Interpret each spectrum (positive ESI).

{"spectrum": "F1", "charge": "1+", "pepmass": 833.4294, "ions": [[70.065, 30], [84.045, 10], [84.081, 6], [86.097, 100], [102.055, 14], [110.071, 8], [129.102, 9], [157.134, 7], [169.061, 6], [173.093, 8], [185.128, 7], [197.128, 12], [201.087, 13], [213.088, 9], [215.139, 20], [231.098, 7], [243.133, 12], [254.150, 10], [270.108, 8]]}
Fragments with one fitting formula: 169.061 C7H9N2O3+, 157.134 C8H17N2O+, 110.071 C5H8N3+, 102.055 C4H8NO2+, 86.097 C5H12N+, 84.081 C5H10N+, 84.045 C4H6NO+, 70.065 C4H8N+. Eluted at 148 s.

{"spectrum": "F2", "charge": "1+", "pepmass": 542.2800, "ions": [[70.065, 100, "C4H8N+"], [84.081, 14, "C5H10N+"], [85.042, 7], [86.096, 34, "C5H12N+"], [110.071, 25, "C5H8N3+"], [129.102, 12], [140.068, 6], [167.081, 7, "C8H11N2O2+"], [244.166, 9, "C11H22N3O3+"], [542.281, 10, "C24H40N5O9+ precursor"]]}
Ion formula probably C24H40N5O9+. This ion alone may not settle the call. (p = 0.67). Eluted at 72 s.

{"spectrum": "F3", "charge": "1+", "pepmass": 655.3415, "ions": [[70.065, 29, "C4H8N+"], [86.096, 53, "C5H12N+"], [110.071, 61, "C5H8N3+"], [156.077, 100, "C6H10N3O2+"], [157.134, 15, "C8H17N2O+"], [164.117, 6, "C9H14N3+"], [166.802, 6]]}
Ion formula probably C28H47N8O10+. (p = 0.74). Eluted at 59 s.

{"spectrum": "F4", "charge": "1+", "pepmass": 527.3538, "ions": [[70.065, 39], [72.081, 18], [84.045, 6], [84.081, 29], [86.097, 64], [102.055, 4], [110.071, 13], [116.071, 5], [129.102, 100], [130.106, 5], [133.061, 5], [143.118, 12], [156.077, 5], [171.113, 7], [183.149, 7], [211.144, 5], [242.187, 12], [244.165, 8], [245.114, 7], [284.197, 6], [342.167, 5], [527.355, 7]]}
Fragments with one fitting formula: 171.113 C8H15N2O2+, 143.118 C7H15N2O+, 116.071 C5H10NO2+, 110.071 C5H8N3+, 86.097 C5H12N+, 84.081 C5H10N+, 84.045 C4H6NO+, 72.081 C4H10N+, 70.065 C4H8N+. Eluted at 126 s.

{"spectrum": "F5", "charge": "1+", "pepmass": 639.2970, "ions": [[70.065, 47, "C4H8N+"], [72.081, 10, "C4H10N+"], [74.060, 12, "C3H8NO+"], [84.045, 15, "C4H6NO+"], [86.097, 42, "C5H12N+"], [101.071, 4, "C4H9N2O+"], [102.055, 12, "C4H8NO2+"], [104.053, 5], [110.071, 39, "C5H8N3+"], [120.081, 10, "C8H10N+"], [129.103, 8], [130.050, 5, "C5H8NO3+"], [136.076, 100, "C8H10NO+"], [143.118, 41, "C7H15N2O+"], [155.081, 5, "C7H11N2O2+"], [156.077, 16, "C6H10N3O2+"], [171.113, 16, "C8H15N2O2+"], [173.092, 14, "C7H13N2O3+"], [191.103, 9, "C7H15N2O4+"], [217.082, 10], [279.098, 12], [288.119, 10, "C11H18N3O6+"]]}
Ion formula probably C28H43N6O11+. (p = 0.53). Eluted at 133 s.

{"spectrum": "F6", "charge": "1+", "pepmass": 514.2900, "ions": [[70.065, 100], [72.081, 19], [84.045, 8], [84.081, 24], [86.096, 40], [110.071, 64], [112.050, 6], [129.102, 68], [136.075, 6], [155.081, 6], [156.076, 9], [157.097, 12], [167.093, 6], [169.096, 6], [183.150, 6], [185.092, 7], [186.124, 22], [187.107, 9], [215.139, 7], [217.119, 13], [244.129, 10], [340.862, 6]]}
Fragments with one fitting formula: 167.093 C7H11N4O+, 157.097 C7H13N2O2+, 156.076 C6H10N3O2+, 155.081 C7H11N2O2+, 136.075 C8H10NO+, 112.050 C4H6N3O+, 110.071 C5H8N3+, 86.096 C5H12N+, 84.081 C5H10N+, 84.045 C4H6NO+, 72.081 C4H10N+, 70.065 C4H8N+. Ranked ion formulas (unconfirmed): C28H40N3O6+ (score 0.11, explains 94%). Eluted at 51 s.

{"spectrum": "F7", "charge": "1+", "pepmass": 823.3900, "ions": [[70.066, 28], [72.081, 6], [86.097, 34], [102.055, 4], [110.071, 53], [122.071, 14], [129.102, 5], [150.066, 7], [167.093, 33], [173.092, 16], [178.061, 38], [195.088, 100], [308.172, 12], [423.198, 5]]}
Fragments with one fitting formula: 173.092 C7H13N2O3+, 167.093 C7H11N4O+, 122.071 C6H8N3+, 110.071 C5H8N3+, 86.097 C5H12N+, 72.081 C4H10N+, 70.066 C4H8N+. Eluted at 150 s.

{"spectrum": "F8", "charge": "1+", "pepmass": 602.2800, "ions": [[70.065, 100, "C4H8N+"], [72.081, 28, "C4H10N+"], [84.045, 7, "C4H6NO+"], [84.081, 9, "C5H10N+"], [86.097, 63, "C5H12N+"], [102.055, 6, "C4H8NO2+"], [127.087, 10, "C6H11N2O+"], [129.103, 22], [155.082, 12, "C7H11N2O2+"], [157.134, 6, "C8H17N2O+"], [187.072, 6, "C8H7N6+"], [200.141, 7], [201.087, 11, "C8H13N2O4+"], [212.105, 8], [213.263, 6], [228.135, 23, "C10H18N3O3+"], [229.119, 7, "C11H13N6+"], [229.155, 98, "C11H21N2O3+"], [244.093, 12], [258.112, 6, "C15H16NO3+"], [285.158, 6], [286.178, 10, "C14H20N7+"]]}
Ion formula probably C24H40N7O11+. A better scan would help confirm this. (p = 0.79). Eluted at 80 s.

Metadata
Source: Mus musculus
Mass spectrometer: Q Exactive
Preparation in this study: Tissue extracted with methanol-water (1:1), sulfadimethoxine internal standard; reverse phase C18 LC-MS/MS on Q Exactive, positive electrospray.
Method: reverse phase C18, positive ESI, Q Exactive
Material: duodenum
Extract: methanol-water (1:1)
Data set: ABX 3D Mouse Plates 1-16
MassIVE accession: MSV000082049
